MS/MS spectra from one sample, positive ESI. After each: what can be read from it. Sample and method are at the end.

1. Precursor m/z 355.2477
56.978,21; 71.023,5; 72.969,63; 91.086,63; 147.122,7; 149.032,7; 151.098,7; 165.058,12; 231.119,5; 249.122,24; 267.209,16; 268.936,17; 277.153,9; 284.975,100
Reads as siloxane background ion. A better scan would help confirm this. (p = 0.93). Retention time: 2764 s.

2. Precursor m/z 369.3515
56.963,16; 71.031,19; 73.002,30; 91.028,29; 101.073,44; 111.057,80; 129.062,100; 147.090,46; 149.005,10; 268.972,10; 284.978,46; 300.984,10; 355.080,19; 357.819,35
Tentative composition C27H45+. Possibly formed in the source. Some main peaks are unassigned, so the spectrum may be mixed. Retention time: 2764 s.

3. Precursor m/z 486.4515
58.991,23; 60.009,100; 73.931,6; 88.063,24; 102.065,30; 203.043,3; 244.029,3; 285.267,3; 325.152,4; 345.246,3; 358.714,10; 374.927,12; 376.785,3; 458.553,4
Tentative composition C29H60NO4+. A better scan would help confirm this. Retention time: 2764 s.

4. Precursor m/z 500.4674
74.096,100 = C4H12N+; 86.016,5; 88.025,8; 102.092,16; 102.922,4; 148.984,4; 158.954,14; 185.076,5; 203.152,4; 265.293,6; 315.299,4; 373.855,5; 375.694,4; 380.976,6
Tentative composition C30H62NO4+. (p = 0.80). Retention time: 2764 s.

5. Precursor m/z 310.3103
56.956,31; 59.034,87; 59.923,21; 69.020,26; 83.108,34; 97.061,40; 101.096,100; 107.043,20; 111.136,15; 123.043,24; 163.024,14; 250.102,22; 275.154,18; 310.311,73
Tentative composition C20H40NO+. Some main peaks are unassigned, so the spectrum may be mixed. Retention time: 2764 s.

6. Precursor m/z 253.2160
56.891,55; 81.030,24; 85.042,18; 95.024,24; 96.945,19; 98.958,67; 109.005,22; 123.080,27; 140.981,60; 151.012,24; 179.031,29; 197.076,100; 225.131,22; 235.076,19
No confident formula. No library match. Retention time: 2764 s.

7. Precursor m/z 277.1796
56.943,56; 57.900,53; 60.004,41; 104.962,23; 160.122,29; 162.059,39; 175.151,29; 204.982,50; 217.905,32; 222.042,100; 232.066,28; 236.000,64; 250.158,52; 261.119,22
No confident formula. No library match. Retention time: 2765 s.

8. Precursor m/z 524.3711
70.900,3; 81.013,3; 85.010,3; 94.993,3; 102.124,4; 166.175,4; 184.060,100 = C8H10NO4+; 212.190,3; 358.826,5; 359.224,4; 428.929,5; 464.198,5; 506.294,9; 506.670,7
Tentative composition C26H55NO7P+. Class: Glycerophospholipids. (p = 0.85). Retention time: 2765 s.

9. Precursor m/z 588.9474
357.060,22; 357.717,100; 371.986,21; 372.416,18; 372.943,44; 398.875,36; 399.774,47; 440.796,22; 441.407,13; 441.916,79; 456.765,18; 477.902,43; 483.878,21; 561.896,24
Reads as inorganic or metal-containing ion. (p = 0.65). Retention time: 2765 s.

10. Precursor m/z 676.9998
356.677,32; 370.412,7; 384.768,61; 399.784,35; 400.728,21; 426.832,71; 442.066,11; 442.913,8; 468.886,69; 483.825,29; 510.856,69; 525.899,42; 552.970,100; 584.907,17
Reads as inorganic or metal-containing ion. (p = 0.65). Retention time: 2765 s.

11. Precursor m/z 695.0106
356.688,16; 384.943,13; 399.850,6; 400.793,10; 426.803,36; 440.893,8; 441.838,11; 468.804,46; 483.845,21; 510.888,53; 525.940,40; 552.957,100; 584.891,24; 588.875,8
Reads as inorganic or metal-containing ion. (p = 0.65). Retention time: 2765 s.

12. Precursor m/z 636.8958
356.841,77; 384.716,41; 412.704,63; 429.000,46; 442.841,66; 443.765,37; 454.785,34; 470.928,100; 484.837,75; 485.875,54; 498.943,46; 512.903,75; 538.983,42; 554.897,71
Reads as inorganic or metal-containing ion. (p = 0.65). Retention time: 2765 s.

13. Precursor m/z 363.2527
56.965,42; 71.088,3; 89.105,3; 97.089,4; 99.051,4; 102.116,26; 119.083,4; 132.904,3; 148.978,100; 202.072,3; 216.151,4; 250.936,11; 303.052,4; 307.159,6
Ion formula C22H35O4+; adduct and structure open. A better scan would help confirm this. Some main peaks are unassigned, so the spectrum may be mixed. Retention time: 2765 s.

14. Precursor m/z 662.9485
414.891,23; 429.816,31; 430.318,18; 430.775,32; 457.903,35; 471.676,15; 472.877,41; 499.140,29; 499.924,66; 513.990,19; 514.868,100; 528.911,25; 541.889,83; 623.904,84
Reads as inorganic or metal-containing ion. (p = 0.65). Retention time: 2765 s.

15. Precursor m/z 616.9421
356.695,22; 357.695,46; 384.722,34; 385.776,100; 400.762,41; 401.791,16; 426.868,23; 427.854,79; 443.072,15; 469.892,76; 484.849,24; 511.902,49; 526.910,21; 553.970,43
Reads as inorganic or metal-containing ion. (p = 0.65). Retention time: 2765 s.

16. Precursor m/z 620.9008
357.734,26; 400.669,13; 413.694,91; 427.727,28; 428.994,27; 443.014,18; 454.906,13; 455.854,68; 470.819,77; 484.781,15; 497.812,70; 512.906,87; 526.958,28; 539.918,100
Reads as inorganic or metal-containing ion. (p = 0.65). Retention time: 2766 s.

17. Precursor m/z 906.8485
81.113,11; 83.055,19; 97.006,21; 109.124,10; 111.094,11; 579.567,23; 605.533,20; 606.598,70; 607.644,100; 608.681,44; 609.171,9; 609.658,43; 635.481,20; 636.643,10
Tentative composition C57H112NO6+. Retention time: 2766 s.

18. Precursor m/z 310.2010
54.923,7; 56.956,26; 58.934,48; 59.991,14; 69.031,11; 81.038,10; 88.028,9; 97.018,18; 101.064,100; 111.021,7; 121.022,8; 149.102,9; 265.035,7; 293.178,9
Tentative composition C17H28NO4+. Some main peaks are unassigned, so the spectrum may be mixed. Retention time: 2766 s.

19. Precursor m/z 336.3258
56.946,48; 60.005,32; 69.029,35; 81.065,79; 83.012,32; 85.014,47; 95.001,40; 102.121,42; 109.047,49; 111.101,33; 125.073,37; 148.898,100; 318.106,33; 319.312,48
No confident formula. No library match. Retention time: 2766 s.

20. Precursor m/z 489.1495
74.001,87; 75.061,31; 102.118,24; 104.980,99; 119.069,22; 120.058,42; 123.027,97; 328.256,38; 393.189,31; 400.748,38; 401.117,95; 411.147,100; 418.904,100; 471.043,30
No confident formula. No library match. Retention time: 2766 s.

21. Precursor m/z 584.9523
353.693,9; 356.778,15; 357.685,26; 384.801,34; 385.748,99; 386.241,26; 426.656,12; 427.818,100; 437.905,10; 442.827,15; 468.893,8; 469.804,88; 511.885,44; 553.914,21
Reads as inorganic or metal-containing ion. (p = 0.65). Retention time: 2766 s.

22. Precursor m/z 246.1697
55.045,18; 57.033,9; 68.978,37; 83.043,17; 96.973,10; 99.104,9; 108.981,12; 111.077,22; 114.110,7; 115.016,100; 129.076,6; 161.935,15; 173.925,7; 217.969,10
Tentative composition C12H24NO4+. Some main peaks are unassigned, so the spectrum may be mixed. Retention time: 2766 s.

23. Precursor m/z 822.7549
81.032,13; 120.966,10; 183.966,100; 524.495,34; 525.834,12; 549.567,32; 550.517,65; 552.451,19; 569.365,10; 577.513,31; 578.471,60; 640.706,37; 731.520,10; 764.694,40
Tentative composition C51H100NO6+. Some main peaks are unassigned, so the spectrum may be mixed. Retention time: 2766 s.

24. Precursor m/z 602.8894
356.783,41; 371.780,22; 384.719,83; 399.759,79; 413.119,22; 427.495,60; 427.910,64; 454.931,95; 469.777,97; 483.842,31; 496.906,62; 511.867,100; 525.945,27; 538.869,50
Reads as inorganic or metal-containing ion. (p = 0.65). Retention time: 2766 s.

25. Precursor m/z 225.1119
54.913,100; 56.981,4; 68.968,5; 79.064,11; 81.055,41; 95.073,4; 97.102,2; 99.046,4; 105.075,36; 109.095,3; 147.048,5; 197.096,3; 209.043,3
Ion formula C12H17O4+; adduct and structure open. A better scan would help confirm this. Retention time: 2766 s.

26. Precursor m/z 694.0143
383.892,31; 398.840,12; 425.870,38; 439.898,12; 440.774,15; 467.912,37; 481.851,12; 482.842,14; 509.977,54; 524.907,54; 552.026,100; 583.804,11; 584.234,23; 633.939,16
Reads as inorganic or metal-containing ion. (p = 0.65). Retention time: 2766 s.

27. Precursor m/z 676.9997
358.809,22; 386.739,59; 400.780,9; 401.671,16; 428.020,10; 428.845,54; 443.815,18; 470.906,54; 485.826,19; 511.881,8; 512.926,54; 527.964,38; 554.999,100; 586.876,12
Reads as inorganic or metal-containing ion. (p = 0.65). Retention time: 2766 s.

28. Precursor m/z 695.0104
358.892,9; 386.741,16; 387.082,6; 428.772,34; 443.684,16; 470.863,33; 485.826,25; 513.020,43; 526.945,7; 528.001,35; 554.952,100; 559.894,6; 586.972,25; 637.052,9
Reads as inorganic or metal-containing ion. (p = 0.65). Retention time: 2766 s.

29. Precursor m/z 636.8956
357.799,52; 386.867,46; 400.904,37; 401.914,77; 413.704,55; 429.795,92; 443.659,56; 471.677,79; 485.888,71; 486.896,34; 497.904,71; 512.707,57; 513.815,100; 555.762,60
Reads as inorganic or metal-containing ion. (p = 0.65). Retention time: 2767 s.

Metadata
Species: Homo sapiens
Mass spectrometer: Orbitrap Eclipse
Material: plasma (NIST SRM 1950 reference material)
Method: MS/MS in quadrupole linear ion trap
Data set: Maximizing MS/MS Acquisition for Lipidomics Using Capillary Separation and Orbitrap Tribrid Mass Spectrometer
Tags: lipidomics, nanoLC, tribrid instrument
Accession: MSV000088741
